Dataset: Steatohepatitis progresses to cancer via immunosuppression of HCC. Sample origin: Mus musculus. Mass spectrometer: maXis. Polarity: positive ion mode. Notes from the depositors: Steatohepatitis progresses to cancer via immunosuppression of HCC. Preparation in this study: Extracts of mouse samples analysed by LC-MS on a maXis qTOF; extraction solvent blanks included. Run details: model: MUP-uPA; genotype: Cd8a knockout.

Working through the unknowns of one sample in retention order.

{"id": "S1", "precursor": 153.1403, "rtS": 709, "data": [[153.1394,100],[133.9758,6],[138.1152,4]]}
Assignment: Tentative composition C9H17N2+. This scan alone may not settle the call.

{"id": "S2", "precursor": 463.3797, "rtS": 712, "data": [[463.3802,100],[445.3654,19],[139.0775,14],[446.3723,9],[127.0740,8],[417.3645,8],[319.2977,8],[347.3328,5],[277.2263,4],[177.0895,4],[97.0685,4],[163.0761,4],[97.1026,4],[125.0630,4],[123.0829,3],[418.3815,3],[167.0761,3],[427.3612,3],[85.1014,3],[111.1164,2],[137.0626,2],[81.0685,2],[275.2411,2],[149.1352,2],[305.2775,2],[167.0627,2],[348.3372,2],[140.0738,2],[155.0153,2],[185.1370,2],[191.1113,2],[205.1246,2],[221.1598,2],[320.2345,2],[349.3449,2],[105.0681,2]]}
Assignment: Tentative composition C29H51O4+. Confidence 0.82.
Assigned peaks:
463.3802 precursor
445.3654 C29H49O3+
427.3612 C29H47O2+
349.3449 C24H45O+
347.3328 C24H43O+
319.2977 C22H39O+
177.0895 C11H13O2+
163.0761 C10H11O2+
127.0740 C7H11O2+
111.1164 C8H15+
105.0681 C8H9+
97.1026 C7H13+
85.1014 C6H13+
81.0685 C6H9+
Ranked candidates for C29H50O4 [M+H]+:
Alpha-Tocospiro A, CC(=O)C1(O)C(C)=C(C)C(=O)C12CCC(C)(CCCC(C)CCCC(C)CCCC(C)C)O2, p=14%
CC(=O)C12OC(C)(CCCC(C)CCCC(C)CCCC(C)C)CCC1(O)C(=O)C(C)=C2C, p=5%
CC1=C2CCC(C)(CCCC(C)CCCC(C)CCCC(C)C)OC23OC3(C)C(C)(O)C1=O, p=4%
something else, p=77%

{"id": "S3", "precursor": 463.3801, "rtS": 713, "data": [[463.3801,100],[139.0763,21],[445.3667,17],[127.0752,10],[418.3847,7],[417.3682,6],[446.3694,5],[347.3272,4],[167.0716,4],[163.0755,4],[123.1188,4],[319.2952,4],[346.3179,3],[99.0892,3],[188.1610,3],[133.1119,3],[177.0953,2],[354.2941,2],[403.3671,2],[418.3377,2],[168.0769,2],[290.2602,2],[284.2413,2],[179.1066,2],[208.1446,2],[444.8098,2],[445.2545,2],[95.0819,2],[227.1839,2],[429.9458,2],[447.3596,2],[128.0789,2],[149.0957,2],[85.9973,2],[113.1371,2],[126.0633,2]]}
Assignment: Tentative composition C29H51O4+. Confidence 0.57.
Assigned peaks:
463.3801 precursor
445.3667 C29H49O3+
417.3682 C28H49O2+
347.3272 C24H43O+
179.1066 C11H15O2+
167.0716 C9H11O3+
163.0755 C10H11O2+
149.0957 C10H13O+
139.0763 C8H11O2+
127.0752 C7H11O2+
Ranked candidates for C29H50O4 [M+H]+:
Alpha-Tocospiro A, CC(=O)C1(O)C(C)=C(C)C(=O)C12CCC(C)(CCCC(C)CCCC(C)CCCC(C)C)O2, p=21%
CC(=O)C12OC(C)(CCCC(C)CCCC(C)CCCC(C)C)CCC1(O)C(=O)C(C)=C2C, p=3%
something else, p=76%

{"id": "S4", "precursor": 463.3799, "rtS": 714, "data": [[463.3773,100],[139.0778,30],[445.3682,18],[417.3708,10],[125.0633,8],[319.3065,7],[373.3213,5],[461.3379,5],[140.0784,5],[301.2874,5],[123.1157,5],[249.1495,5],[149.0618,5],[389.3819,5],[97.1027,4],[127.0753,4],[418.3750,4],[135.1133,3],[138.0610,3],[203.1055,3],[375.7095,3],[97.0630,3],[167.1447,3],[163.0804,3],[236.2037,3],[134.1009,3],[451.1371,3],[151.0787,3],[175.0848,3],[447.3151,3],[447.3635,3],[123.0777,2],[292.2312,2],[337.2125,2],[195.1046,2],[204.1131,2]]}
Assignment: Tentative composition C29H51O4+.

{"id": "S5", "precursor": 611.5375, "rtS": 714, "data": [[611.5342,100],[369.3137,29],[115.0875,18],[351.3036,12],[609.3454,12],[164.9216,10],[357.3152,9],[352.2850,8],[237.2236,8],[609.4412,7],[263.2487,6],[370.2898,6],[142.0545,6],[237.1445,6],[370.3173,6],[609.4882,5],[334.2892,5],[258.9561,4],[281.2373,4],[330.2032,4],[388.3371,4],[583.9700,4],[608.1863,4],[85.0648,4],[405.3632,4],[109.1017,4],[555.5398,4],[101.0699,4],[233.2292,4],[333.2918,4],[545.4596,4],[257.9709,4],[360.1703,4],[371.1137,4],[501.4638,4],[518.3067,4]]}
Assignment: [M+H]+ of C36H70N2O5; a weak lead is NAOrn 15:0/16:0, CCCCCCCCCCCCCCC(=O)OC(CCCCCCCC)CCCCCCC(=O)NC(CCCN)C(=O)O or something close to it. Confidence 0.58.
Assigned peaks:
611.5342 precursor
369.3137 C21H41N2O3+
352.2850 C21H38NO3+
351.3036 C21H39N2O2+
333.2918 C21H37N2O+
263.2487 C17H31N2+
237.2236 C16H29O+
237.1445 C9H21N2O5+
115.0875 C5H11N2O+
109.1017 C8H13+
101.0699 C4H9N2O+
85.0648 C5H9O+

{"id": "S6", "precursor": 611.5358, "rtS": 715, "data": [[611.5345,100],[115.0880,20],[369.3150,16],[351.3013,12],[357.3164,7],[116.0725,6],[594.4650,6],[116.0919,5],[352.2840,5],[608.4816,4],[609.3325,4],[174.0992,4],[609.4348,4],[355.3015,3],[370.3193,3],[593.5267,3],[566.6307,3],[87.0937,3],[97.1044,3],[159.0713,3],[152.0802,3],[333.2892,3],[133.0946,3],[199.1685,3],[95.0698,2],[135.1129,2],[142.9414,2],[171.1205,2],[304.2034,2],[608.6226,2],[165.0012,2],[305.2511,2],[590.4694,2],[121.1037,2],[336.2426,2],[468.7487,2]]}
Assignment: Likely NAOrn 15:0/16:0, CCCCCCCCCCCCCCC(=O)OC(CCCCCCCC)CCCCCCC(=O)NC(CCCN)C(=O)O or a close isomer (C36H70N2O5, [M+H]+).

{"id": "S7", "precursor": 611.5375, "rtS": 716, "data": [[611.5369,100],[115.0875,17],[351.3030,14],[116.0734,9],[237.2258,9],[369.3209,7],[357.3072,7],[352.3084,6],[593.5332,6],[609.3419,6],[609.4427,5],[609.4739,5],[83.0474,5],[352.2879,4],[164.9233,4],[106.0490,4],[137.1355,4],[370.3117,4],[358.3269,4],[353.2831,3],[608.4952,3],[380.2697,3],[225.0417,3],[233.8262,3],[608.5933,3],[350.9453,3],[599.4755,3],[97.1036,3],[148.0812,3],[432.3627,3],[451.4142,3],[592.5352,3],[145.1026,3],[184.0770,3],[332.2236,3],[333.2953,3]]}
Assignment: Ion formula C36H71N2O5+; adduct and structure open. This scan alone may not settle the call.

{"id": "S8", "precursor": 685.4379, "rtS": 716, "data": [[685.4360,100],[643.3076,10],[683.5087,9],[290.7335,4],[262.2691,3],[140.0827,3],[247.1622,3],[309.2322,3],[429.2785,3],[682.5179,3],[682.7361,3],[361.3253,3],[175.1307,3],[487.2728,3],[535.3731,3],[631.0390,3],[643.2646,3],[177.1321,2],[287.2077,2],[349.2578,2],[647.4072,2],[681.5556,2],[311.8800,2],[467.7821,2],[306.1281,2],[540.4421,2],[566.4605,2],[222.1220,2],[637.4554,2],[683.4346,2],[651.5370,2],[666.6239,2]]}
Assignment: Tentative composition C42H63NaO4P+. Another ion of the same compound would help confirm this.

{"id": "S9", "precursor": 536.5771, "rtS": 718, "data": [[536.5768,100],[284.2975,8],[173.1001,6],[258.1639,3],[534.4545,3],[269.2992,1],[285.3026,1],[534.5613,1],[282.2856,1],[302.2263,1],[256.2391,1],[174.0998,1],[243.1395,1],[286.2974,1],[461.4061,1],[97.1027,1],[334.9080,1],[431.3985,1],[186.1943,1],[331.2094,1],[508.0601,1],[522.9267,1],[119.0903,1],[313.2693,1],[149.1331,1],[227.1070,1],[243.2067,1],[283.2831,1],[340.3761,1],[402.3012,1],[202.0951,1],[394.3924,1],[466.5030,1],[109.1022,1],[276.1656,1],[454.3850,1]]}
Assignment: Tentative composition C36H74NO+. This scan alone may not settle the call.

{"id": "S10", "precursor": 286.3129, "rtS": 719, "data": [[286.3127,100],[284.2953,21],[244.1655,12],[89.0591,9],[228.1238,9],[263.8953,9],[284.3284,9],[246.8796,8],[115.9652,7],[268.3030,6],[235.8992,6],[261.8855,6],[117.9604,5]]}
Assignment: Ion formula C18H40NO+; adduct and structure open. This scan alone may not settle the call.

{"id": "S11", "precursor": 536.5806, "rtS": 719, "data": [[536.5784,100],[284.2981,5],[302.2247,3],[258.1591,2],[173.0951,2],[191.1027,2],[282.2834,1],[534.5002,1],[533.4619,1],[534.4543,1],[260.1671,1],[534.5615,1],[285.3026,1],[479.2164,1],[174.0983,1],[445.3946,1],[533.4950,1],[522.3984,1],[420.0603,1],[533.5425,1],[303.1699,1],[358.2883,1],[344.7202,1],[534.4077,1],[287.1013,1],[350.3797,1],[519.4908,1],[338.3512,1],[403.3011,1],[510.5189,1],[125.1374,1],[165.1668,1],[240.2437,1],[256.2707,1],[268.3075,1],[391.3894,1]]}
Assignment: Tentative composition C36H74NO+. This scan alone may not settle the call.

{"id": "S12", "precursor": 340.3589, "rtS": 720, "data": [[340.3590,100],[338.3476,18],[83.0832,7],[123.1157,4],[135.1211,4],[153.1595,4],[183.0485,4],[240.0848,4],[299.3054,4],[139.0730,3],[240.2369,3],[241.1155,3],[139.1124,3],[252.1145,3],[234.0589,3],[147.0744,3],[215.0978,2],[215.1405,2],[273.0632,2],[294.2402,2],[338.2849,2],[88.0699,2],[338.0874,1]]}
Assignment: Tentative composition C22H46NO+. This scan alone may not settle the call.

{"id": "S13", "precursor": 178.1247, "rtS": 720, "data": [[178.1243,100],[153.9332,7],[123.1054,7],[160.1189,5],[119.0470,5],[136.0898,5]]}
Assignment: Ion formula C11H16NO+; adduct and structure open. This scan alone may not settle the call.

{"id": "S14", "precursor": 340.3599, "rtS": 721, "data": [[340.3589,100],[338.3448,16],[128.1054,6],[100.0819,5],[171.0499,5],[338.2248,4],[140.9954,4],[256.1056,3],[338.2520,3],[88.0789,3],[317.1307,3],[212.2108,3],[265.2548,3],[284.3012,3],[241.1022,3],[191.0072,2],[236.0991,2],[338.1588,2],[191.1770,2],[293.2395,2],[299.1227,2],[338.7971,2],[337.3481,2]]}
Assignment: Ion formula C22H46NO+; adduct and structure open. This scan alone may not settle the call.

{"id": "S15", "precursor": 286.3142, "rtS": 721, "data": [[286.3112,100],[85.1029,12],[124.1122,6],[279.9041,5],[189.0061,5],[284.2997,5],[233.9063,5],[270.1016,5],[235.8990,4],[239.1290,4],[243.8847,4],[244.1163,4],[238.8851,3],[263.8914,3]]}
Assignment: Tentative composition C18H40NO+. This scan alone may not settle the call.

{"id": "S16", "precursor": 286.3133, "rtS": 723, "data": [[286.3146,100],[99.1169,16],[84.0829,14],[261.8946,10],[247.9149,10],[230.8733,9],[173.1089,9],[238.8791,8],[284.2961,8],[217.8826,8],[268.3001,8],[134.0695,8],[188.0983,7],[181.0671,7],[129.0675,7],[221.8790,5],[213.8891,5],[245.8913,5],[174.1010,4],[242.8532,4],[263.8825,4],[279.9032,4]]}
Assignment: Precursor loses H2O to 268.3001. Low-mass fragments fit 99.1169 C7H15+.
